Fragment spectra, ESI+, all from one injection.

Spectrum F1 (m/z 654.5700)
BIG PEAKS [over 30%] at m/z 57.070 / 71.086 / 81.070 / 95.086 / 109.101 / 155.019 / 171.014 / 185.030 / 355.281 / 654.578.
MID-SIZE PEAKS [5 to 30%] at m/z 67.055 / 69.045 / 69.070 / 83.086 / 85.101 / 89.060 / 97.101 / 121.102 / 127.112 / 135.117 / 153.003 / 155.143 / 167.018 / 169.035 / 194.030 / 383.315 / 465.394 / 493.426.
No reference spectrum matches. No formula scored well. By mass alone: 155.143 C10H19O+, 135.117 C10H15+, 127.112 C8H15O+, 121.102 C9H13+, 109.101 C8H13+, 97.101 C7H13+, 95.086 C7H11+, 89.060 C4H9O2+, 85.101 C6H13+, 83.086 C6H11+, 81.070 C6H9+, 71.086 C5H11+, 69.070 C5H9+, 69.045 C3H5N2+, 67.055 C5H7+, 57.070 C4H9+. Elutes at 10.8 min.

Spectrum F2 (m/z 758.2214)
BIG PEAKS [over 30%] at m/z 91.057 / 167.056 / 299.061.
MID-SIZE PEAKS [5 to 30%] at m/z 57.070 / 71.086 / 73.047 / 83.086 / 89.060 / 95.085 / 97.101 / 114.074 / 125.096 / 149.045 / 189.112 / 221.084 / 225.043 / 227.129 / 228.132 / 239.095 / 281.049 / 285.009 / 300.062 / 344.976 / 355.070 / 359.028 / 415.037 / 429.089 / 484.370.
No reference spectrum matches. No formula scored well. By mass alone: 125.096 C8H13O+, 97.101 C7H13+, 95.085 C7H11+, 89.060 C4H9O2+, 83.086 C6H11+, 71.086 C5H11+, 57.070 C4H9+. Elutes at 10.7 min.

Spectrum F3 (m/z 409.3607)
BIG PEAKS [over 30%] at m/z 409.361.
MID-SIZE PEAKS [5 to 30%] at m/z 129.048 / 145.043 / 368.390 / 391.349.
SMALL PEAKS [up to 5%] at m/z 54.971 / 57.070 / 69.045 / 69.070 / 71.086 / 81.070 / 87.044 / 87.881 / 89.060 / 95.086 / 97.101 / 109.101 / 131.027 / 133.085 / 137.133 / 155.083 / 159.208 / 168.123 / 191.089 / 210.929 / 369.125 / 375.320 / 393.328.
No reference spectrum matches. No formula scored well. By mass alone: 89.060 C4H9O2+, 81.070 C6H9+, 71.086 C5H11+, 57.070 C4H9+. Elutes at 10.6 min.

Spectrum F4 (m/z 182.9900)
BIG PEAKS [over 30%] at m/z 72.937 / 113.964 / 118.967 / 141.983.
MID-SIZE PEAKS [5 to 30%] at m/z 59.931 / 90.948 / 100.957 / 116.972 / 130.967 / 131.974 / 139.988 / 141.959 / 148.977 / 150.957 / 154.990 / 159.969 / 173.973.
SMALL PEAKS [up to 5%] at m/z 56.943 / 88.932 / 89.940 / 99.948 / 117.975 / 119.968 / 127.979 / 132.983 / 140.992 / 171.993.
Likely inorganic or metal-containing ion. Elutes at 10.7 min.

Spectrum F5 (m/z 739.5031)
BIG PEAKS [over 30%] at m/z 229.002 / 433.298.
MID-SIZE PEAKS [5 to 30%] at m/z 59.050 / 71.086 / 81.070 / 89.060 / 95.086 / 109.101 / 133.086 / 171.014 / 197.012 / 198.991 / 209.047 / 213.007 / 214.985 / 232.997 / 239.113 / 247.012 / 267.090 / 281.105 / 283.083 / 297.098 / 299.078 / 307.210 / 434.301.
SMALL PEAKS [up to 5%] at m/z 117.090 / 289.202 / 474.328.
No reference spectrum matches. No formula scored well. By mass alone: 133.086 C6H13O3+, 109.101 C8H13+, 95.086 C7H11+, 89.060 C4H9O2+, 81.070 C6H9+, 71.086 C5H11+, 59.050 C3H7O+. Commonly read as 89.060 (polyethylene glycol unit), though other structures fit. Elutes at 10.8 min.

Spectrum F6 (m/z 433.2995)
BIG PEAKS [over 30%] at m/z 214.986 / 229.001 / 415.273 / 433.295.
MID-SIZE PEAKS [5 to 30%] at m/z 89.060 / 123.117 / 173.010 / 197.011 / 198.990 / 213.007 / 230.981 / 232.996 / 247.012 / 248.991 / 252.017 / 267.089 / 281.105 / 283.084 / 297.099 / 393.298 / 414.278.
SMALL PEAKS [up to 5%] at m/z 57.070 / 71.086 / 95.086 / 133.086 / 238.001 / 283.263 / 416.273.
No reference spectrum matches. No formula scored well. By mass alone: 123.117 C9H15+, 89.060 C4H9O2+. Commonly read as 89.060 (polyethylene glycol unit), though other structures fit. Elutes at 10.7 min.

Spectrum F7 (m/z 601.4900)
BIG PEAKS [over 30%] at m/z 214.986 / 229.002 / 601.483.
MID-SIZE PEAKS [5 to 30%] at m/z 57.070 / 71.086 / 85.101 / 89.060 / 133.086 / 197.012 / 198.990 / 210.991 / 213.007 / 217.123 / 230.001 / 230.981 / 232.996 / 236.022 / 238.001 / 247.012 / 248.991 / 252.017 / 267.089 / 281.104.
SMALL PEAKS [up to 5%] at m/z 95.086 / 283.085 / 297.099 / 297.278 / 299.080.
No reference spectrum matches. No formula scored well. By mass alone: 133.086 C6H13O3+, 89.060 C4H9O2+, 85.101 C6H13+, 71.086 C5H11+, 57.070 C4H9+. Commonly read as 89.060 (polyethylene glycol unit), though other structures fit. Elutes at 10.7 min.

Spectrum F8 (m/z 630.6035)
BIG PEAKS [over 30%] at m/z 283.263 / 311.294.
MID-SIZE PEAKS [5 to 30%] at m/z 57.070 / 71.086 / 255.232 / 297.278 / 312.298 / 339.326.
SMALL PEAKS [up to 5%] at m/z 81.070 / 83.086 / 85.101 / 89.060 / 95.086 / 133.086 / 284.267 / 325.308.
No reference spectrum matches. Formula candidates: C38H80NO5+ (score 0.66, explains 84%). Top candidate: [M+NH4]+ of C38H76O5. Assuming C38H80NO5+: main product ions: 339.326 C22H43O2+, 311.294 C20H39O2+, 283.263 C18H35O2+, 255.232 C16H31O2+, 71.086 C5H11+, 57.070 C4H9+. Elutes at 10.8 min.

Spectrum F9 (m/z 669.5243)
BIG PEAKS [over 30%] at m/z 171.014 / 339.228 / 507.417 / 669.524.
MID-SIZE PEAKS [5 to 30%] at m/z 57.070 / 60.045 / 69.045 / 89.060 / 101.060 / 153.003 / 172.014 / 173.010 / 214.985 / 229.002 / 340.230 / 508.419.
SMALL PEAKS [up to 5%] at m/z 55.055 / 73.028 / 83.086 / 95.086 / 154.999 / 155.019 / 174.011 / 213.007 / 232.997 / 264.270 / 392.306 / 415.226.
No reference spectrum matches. No formula scored well. By mass alone: 101.060 C5H9O2+, 89.060 C4H9O2+, 69.045 C3H5N2+, 60.045 C2H6NO+, 57.070 C4H9+. Commonly read as 89.060 (polyethylene glycol unit), though other structures fit. Elutes at 10.7 min.

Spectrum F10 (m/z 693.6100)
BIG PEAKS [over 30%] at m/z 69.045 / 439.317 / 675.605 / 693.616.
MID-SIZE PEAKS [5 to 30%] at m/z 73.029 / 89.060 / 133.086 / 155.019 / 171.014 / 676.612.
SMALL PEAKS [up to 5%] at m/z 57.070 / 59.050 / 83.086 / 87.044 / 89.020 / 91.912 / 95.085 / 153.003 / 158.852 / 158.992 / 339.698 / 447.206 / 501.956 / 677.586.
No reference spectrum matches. No formula scored well. By mass alone: 133.086 C6H13O3+, 95.085 C7H11+, 89.060 C4H9O2+, 87.044 C4H7O2+, 83.086 C6H11+, 73.029 C3H5O2+, 69.045 C3H5N2+, 59.050 C3H7O+, 57.070 C4H9+. Commonly read as 89.060 (polyethylene glycol unit), though other structures fit. Elutes at 10.7 min.

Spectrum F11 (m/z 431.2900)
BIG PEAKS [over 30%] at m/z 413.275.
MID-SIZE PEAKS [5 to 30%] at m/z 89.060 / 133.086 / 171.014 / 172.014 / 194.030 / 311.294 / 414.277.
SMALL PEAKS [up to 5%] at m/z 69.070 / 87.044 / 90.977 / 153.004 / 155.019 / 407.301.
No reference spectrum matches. No formula scored well. By mass alone: 133.086 C6H13O3+, 89.060 C4H9O2+. Elutes at 10.7 min.

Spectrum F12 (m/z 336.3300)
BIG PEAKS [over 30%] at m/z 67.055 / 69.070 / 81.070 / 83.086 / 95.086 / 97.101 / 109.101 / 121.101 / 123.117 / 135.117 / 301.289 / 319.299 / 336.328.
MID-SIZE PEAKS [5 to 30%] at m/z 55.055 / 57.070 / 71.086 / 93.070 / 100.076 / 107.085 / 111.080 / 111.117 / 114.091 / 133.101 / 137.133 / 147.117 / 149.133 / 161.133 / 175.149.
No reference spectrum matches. No formula scored well. By mass alone: 135.117 C10H15+, 133.101 C10H13+, 123.117 C9H15+, 121.101 C9H13+, 114.091 C6H12NO+, 111.117 C8H15+, 111.080 C7H11O+, 109.101 C8H13+, 107.085 C8H11+, 100.076 C5H10NO+, 97.101 C7H13+, 95.086 C7H11+, 93.070 C7H9+, 83.086 C6H11+, 81.070 C6H9+, 71.086 C5H11+, 69.070 C5H9+, 67.055 C5H7+, 57.070 C4H9+, 55.055 C4H7+. Elutes at 10.7 min.

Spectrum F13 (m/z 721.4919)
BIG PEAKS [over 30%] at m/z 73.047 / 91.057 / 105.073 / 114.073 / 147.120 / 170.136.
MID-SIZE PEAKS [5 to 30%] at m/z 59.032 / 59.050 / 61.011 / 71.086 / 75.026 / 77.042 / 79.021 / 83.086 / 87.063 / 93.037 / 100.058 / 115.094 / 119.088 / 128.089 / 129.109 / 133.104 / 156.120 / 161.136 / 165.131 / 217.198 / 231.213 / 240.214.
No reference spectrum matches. No formula scored well. By mass alone: 83.086 C6H11+, 71.086 C5H11+, 59.050 C3H7O+. Elutes at 10.7 min.

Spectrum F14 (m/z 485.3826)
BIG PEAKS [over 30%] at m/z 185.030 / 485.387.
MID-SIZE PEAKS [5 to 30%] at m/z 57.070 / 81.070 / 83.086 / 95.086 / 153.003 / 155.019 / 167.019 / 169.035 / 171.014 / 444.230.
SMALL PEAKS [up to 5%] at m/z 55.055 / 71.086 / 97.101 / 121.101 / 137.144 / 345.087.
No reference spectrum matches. No formula scored well. By mass alone: 95.086 C7H11+, 83.086 C6H11+, 81.070 C6H9+, 57.070 C4H9+. Elutes at 10.8 min.

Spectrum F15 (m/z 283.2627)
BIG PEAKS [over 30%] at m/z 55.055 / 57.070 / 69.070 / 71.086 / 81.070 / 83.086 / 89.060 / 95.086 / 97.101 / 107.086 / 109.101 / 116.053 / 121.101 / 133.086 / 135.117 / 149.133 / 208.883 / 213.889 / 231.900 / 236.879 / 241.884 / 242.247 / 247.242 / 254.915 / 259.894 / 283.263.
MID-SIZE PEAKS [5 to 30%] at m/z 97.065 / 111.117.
The ion is C18H35O2+. Elutes at 10.6 min.
Peaks: 55.055 = C4H7+ | 57.070 = C4H9+ | 69.070 = C5H9+ | 71.086 = C5H11+ | 81.070 = C6H9+ | 83.086 = C6H11+ | 95.086 = C7H11+ | 97.065 = C6H9O+ | 97.101 = C7H13+ | 107.086 = C8H11+ | 109.101 = C8H13+ | 111.117 = C8H15+ | 121.101 = C9H13+ | 135.117 = C10H15+ | 149.133 = C11H17+ | 247.242 = C18H31+ | 283.263 = C18H35O2+ (precursor)

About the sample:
Mass spectrometer: Q Exactive
Sample: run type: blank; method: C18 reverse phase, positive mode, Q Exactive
Data set: ONR Primary - plasma
Repository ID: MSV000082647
